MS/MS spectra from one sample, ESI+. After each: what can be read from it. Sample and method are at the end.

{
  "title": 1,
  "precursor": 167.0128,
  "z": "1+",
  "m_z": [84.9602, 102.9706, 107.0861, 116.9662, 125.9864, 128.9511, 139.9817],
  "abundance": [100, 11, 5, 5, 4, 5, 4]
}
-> Reads as inorganic or metal-containing ion. Estimated probability 0.80. RT = 8.0 min

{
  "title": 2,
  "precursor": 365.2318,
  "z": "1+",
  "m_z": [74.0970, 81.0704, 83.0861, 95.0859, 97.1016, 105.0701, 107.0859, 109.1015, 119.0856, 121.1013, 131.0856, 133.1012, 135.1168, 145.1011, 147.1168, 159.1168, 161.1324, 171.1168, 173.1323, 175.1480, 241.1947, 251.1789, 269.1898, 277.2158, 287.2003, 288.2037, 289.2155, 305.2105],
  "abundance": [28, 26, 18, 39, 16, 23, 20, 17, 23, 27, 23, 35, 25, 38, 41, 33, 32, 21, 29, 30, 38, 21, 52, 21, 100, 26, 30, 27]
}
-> Ion C21H33O5+, likely [M+H]+ of C21H32O5; structure open. Estimated probability 0.85. RT = 8.1 min.
Annotated peaks: 81.0704: C6H9+ | 83.0861: C6H11+ | 95.0859: C7H11+ | 97.1016: C7H13+ | 105.0701: C8H9+ | 107.0859: C8H11+ | 109.1015: C8H13+ | 119.0856: C9H11+ | 131.0856: C10H11+ | 135.1168: C10H15+ | 145.1011: C11H13+ | 147.1168: C11H15+ | 159.1168: C12H15+ | 161.1324: C12H17+ | 171.1168: C13H15+ (C8H18O5 lost) | 173.1323: C13H17+ (C8H16O5 lost) | 175.1480: C13H19+ (C8H14O5 lost) | 241.1947: C18H25+ (C3H8O5 lost) | 251.1789: C19H23+ (C2H10O5 lost) | 269.1898: C19H25O+ (C2H8O4 lost) | 277.2158: C18H29O2+ (C3H4O3 lost) | 287.2003: C19H27O2+ (C2H6O3 lost) | 289.2155: C19H29O2+ (C2H4O3 lost) | 305.2105: C19H29O3+ (C2H4O2 lost)

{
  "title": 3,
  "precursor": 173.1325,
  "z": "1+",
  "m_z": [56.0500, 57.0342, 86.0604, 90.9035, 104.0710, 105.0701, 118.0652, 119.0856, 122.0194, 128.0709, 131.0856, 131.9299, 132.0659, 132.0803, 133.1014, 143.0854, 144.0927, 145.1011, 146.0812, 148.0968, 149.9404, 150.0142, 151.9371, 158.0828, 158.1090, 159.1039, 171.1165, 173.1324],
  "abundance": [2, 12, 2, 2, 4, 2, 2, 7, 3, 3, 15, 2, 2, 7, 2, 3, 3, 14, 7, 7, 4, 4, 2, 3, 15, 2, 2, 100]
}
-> Ion formula C13H17+; adduct and structure open. RT = 8.2 min

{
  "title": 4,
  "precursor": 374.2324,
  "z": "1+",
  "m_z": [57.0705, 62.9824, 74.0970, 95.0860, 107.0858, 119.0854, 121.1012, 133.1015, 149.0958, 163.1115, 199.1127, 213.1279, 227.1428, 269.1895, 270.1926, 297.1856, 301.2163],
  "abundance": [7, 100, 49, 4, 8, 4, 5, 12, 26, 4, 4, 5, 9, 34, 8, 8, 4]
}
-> Ion formula C22H32NO4+; adduct and structure open. Estimated probability 0.97. RT = 7.9 min.
Annotated peaks: 57.0705: C4H9+ | 95.0860: C7H11+ | 107.0858: C8H11+ | 119.0854: C9H11+ | 149.0958: C10H13O+ | 163.1115: C11H15O+ | 199.1127: C14H15O+ (C8H17NO3 lost) | 213.1279: C15H17O+ (C7H15NO3 lost) | 227.1428: C16H19O+ (C6H13NO3 lost) | 269.1895: C19H25O+ (C3H7NO3 lost) | 297.1856: C20H25O2+ (C2H7NO2 lost) | 301.2163: C20H29O2+ (C2H3NO2 lost)

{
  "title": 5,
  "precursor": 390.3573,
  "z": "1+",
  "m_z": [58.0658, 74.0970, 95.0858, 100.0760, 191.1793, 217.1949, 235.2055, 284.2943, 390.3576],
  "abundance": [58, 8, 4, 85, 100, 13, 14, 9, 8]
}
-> Ion C22H48NO4+, likely [M+H]+ of C22H47NO4; structure open. A better scan would help confirm this. Estimated probability 0.72. RT = 8.2 min.
Annotated peaks: 58.0658: C3H8N+ | 74.0970: C4H12N+ | 95.0858: C7H11+ | 100.0760: C5H10NO+ | 191.1793: C14H23+ (C8H25NO4 lost) | 284.2943: C18H38NO+ (C4H10O3 lost) | 390.3576: C22H48NO4+ (precursor)
Structure candidates for C22H47NO4 [M+H]+, most likely first: CCCCCCCCCCCCCCN(CCO)CCOCCOCCO (in silico) 0.10 | not listed 0.90

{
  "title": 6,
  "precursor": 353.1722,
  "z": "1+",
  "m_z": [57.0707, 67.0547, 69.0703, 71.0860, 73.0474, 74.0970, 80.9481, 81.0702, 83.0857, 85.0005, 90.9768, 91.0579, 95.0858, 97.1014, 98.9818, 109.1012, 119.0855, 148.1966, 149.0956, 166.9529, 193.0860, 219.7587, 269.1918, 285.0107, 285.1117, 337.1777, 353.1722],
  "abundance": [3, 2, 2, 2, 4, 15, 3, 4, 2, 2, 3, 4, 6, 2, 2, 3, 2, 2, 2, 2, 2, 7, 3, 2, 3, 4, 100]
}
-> Small ions: 119.0855 C9H11+, 109.1012 C8H13+, 97.1014 C7H13+, 95.0858 C7H11+, 83.0857 C6H11+, 81.0702 C6H9+, 74.0970 C4H12N+, 71.0860 C5H11+, 69.0703 C5H9+, 67.0547 C5H7+. RT = 7.8 min

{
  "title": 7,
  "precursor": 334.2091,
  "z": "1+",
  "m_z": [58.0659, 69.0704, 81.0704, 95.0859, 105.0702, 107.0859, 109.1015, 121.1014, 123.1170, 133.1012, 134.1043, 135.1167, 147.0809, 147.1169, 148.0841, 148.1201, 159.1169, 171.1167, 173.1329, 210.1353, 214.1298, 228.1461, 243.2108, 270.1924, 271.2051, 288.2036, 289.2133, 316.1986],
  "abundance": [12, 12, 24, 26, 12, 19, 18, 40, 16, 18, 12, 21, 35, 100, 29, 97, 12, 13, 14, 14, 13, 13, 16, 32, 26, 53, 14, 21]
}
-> Ion formula C20H29O4+; adduct and structure open. What was isolated is the M+1 isotope of that ion. Estimated probability 0.96. RT = 7.8 min

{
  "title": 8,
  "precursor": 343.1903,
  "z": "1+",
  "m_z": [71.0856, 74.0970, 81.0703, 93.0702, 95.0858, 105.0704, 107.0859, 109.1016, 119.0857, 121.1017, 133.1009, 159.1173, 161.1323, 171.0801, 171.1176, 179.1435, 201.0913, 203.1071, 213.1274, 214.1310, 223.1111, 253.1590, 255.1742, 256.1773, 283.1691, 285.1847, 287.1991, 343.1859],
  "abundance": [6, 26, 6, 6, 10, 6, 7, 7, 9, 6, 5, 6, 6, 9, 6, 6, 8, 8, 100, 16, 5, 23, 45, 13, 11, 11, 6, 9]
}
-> Ion C21H27O4+, likely [M+H]+ of C21H26O4; structure open. Estimated probability 0.78. RT = 8.0 min.
Annotated peaks: 71.0856: C5H11+ | 81.0703: C6H9+ | 93.0702: C7H9+ | 95.0858: C7H11+ | 105.0704: C8H9+ | 107.0859: C8H11+ | 109.1016: C8H13+ | 119.0857: C9H11+ | 159.1173: C12H15+ (C9H12O4 lost) | 161.1323: C12H17+ (C9H10O4 lost) | 171.0801: C12H11O+ (C9H16O3 lost) | 171.1176: C13H15+ (C8H12O4 lost) | 179.1435: C12H19O+ (C9H8O3 lost) | 201.0913: C13H13O2+ (C8H14O2 lost) | 203.1071: C13H15O2+ (C8H12O2 lost) | 213.1274: C15H17O+ (C6H10O3 lost) | 223.1111: C16H15O+ (C5H12O3 lost) | 253.1590: C18H21O+ (C3H6O3 lost) | 255.1742: C18H23O+ (C3H4O3 lost) | 283.1691: C19H23O2+ (C2H4O2 lost) | 285.1847: C19H25O2+ (C2H2O2 lost)

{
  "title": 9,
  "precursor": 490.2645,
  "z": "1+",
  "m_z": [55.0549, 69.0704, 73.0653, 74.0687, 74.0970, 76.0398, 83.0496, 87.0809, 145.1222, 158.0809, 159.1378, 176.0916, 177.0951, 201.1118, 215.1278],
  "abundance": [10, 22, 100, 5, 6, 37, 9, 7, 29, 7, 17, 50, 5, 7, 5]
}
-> Tentative composition C23H40NO10+. Estimated probability 0.51. RT = 8.0 min.
Annotated peaks: 55.0549: C4H7+ | 69.0704: C5H9+ | 73.0653: C4H9O+ | 83.0496: C5H7O+ | 87.0809: C5H11O+ | 145.1222: C8H17O2+ | 158.0809: C7H12NO3+ | 159.1378: C9H19O2+ | 176.0916: C7H14NO4+ | 201.1118: C10H17O4+ | 215.1278: C11H19O4+

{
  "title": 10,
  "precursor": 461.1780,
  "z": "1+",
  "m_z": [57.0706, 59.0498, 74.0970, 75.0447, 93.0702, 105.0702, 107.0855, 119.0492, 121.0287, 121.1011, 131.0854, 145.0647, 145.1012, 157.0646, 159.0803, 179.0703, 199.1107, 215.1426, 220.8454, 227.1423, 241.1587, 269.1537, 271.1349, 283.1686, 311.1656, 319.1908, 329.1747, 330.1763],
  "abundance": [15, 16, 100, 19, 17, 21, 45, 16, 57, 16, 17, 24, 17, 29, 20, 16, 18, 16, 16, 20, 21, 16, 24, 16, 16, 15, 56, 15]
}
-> Small ions: 159.0803 C11H11O+, 157.0646 C11H9O+, 145.1012 C11H13+, 145.0647 C10H9O+, 131.0854 C10H11+, 107.0855 C8H11+, 105.0702 C8H9+, 93.0702 C7H9+, 74.0970 C4H12N+. RT = 8.1 min

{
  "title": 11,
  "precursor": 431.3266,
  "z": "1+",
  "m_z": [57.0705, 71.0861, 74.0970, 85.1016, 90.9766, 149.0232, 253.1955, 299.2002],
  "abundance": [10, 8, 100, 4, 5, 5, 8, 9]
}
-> Tentative composition C26H43N2O3+. This ion alone may not settle the call. Estimated probability 0.81. RT = 8.0 min.
Annotated peaks: 57.0705: C4H9+ | 71.0861: C5H11+ | 74.0970: C4H12N+ | 85.1016: C6H13+ | 149.0232: C8H5O3+ | 253.1955: C19H25+ (C7H18N2O3 lost) | 299.2002: C20H27O2+ (C6H16N2O lost)

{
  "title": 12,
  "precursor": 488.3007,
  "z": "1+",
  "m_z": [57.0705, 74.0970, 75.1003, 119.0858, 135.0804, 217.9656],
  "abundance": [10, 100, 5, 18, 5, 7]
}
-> Tentative composition C28H42NO6+. A better scan would help confirm this. Estimated probability 0.81. RT = 7.9 min.
Annotated peaks: 57.0705: C4H9+ | 119.0858: C9H11+ | 135.0804: C9H11O+

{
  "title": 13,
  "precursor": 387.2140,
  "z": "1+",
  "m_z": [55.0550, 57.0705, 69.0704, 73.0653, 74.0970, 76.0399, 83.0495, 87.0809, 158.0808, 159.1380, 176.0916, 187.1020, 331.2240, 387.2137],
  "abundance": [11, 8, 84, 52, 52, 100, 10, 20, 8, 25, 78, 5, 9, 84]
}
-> Tentative composition C21H32NaO5+. A better scan would help confirm this. RT = 8.0 min

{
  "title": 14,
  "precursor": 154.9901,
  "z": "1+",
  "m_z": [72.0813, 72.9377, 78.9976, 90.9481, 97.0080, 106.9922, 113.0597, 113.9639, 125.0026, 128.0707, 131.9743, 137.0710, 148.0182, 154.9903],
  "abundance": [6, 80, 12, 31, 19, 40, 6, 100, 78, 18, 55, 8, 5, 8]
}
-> Reads as iron adduct ion (FeC4H7N2O+). Estimated probability 0.90. RT = 8.2 min

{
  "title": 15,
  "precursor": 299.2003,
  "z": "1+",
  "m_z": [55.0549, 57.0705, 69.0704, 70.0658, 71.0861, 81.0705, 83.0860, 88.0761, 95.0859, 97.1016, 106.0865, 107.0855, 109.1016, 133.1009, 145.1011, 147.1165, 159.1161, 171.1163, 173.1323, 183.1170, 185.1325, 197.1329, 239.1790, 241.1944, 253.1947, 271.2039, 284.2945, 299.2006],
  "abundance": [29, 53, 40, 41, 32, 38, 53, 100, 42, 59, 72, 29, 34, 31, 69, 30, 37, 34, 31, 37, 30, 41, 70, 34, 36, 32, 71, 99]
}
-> Losses from the precursor: CH2O2 to 253.1947, C2H4O2 to 239.1790. Small ions: 173.1323 C13H17+, 147.1165 C11H15+, 145.1011 C11H13+, 109.1016 C8H13+, 107.0855 C8H11+, 106.0865 C4H12NO2+, 97.1016 C7H13+, 95.0859 C7H11+, 88.0761 C4H10NO+, 83.0860 C6H11+, 69.0704 C5H9+. RT = 8.1 min

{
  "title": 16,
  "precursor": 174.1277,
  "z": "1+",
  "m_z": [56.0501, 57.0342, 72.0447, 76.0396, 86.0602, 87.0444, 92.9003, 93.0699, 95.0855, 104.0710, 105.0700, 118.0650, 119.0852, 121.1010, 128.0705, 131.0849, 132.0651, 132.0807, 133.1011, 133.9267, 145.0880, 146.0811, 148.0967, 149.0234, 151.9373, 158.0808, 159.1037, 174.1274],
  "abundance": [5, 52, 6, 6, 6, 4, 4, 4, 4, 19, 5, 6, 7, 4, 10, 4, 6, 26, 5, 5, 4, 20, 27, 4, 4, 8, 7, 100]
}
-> Tentative composition C12H16N+. RT = 8.0 min

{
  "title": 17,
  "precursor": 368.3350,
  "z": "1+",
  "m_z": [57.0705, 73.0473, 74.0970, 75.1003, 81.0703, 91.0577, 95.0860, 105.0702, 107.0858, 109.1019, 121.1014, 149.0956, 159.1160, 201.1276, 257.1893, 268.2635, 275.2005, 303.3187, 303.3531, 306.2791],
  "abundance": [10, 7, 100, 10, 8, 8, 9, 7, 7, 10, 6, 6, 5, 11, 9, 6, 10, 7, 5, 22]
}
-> A weak lead: FA 18:3;O amide of isobutylamine, C22H39NO2, [M+NH4]+. What was isolated is the M+1 isotope of that ion. Estimated probability 0.51. RT = 8.0 min

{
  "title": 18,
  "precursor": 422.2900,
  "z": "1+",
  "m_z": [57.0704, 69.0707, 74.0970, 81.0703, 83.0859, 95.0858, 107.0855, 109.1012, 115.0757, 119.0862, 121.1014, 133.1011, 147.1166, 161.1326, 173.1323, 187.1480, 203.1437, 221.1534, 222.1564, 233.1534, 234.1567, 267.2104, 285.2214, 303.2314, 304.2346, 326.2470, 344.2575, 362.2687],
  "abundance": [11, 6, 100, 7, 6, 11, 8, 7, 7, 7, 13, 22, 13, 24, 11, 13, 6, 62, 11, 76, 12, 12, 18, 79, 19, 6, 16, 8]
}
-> Tentative composition C24H40NO5+. Estimated probability 0.77. RT = 7.8 min.
Annotated peaks: 57.0704: C4H9+ | 69.0707: C5H9+ | 81.0703: C6H9+ | 83.0859: C6H11+ | 95.0858: C7H11+ | 107.0855: C8H11+ | 109.1012: C8H13+ | 115.0757: C6H11O2+ | 119.0862: C9H11+ | 147.1166: C11H15+ | 161.1326: C12H17+ | 173.1323: C13H17+ | 187.1480: C14H19+ | 203.1437: C14H19O+ | 221.1534: C14H21O2+ | 233.1534: C15H21O2+ (C9H19NO3 lost) | 285.2214: C20H29O+ (C4H11NO4 lost) | 303.2314: C20H31O2+ (C4H9NO3 lost) | 362.2687: C22H36NO3+ (C2H4O2 lost)

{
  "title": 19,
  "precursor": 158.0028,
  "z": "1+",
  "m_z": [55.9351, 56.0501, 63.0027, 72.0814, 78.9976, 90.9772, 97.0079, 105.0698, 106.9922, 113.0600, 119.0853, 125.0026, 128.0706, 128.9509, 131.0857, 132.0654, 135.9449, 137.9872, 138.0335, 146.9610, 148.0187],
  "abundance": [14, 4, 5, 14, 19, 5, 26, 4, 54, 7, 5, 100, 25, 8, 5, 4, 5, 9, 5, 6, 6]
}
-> No annotation. RT = 7.9 min

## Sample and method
Source given for the study: environmental samples
Acquired on: Q Exactive HF
Study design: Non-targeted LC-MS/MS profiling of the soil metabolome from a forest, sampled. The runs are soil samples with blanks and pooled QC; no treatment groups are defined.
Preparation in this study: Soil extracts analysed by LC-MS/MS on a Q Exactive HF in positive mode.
Method: positive mode LC-MS/MS, Q Exactive HF
Setting: forest
Material: forest soil
Study: Tuebingen Forest Soil Meta-Metabolome
